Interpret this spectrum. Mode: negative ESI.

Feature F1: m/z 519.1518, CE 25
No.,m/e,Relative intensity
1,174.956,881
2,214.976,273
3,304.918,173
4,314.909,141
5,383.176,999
Tentative formulas, best first: C19H28N4O11P- 0.09. Eluted at 184 s.

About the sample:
Source: Homo sapiens
MS platform: ABI Sciex 6600 TripleTOF
Material: Cultured cells
Strain: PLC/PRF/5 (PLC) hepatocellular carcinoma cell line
Genotype: circLARP2 knockout
This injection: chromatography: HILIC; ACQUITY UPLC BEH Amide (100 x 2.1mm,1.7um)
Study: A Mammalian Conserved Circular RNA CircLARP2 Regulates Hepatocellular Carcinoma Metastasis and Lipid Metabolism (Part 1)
